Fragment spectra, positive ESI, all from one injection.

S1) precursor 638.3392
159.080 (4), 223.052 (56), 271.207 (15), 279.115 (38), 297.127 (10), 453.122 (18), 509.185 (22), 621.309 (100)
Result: Assigned ions: 621.309 C33H51O7P2+, 223.052 C11H12O3P+. Ion formula probably C33H54NO7P2+. Retention 18.0 min.
Chance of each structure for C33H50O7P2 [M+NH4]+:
CC(C)(C)c1ccc(OP2OCC3(CO2)COP(=O)(Oc2ccc(C(C)(C)C)cc2C(C)(C)C)OC3)c(C(C)(C)C)c1: 45%
something else: 55%

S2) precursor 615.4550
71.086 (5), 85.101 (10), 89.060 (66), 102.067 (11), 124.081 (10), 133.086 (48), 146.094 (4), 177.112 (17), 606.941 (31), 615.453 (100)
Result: Low-mass fragments fit 133.086 C6H13O3+, 89.060 C4H9O2+, 85.101 C6H13+. Formula: undetermined. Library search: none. Retention 17.0 min.

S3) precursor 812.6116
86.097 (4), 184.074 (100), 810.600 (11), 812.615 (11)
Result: Ion formula probably C44H88NNaO8P+. Retention 21.1 min.

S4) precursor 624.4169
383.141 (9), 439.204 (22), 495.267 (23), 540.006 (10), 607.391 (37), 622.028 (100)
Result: Losses from the precursor: NH3 to 607.391. Ion formula probably C38H59NO4P+. Another ion of the same compound would help confirm this. Some main peaks are unassigned, so the spectrum may be mixed. Retention 20.4 min.

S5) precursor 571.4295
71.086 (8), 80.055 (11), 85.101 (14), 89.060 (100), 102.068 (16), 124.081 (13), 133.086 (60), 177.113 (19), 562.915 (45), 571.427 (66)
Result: Low-mass fragments fit 133.086 C6H13O3+, 89.060 C4H9O2+, 85.101 C6H13+. Formula: undetermined. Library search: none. Retention 17.1 min.

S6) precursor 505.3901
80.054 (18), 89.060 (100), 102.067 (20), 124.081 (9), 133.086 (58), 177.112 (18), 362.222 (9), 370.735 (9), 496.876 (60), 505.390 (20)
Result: Low-mass fragments fit 133.086 C6H13O3+, 89.060 C4H9O2+. Formula: undetermined. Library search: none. Retention 17.3 min.

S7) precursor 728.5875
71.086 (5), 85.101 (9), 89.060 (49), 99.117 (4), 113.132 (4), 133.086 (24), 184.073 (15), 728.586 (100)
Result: Low-mass fragments fit 89.060 C4H9O2+, 85.101 C6H13+, 71.086 C5H11+. Formula: undetermined. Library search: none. Retention 17.7 min.

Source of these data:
Species: Mus musculus
MS platform: impact II
Preparation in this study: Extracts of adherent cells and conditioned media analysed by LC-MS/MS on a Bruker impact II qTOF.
Material: conditioned medium
Treatment: exposed to B. thailandensis
Dose: MOI 20
Time: 3 h post exposure
Strain: RAW264.7
Study: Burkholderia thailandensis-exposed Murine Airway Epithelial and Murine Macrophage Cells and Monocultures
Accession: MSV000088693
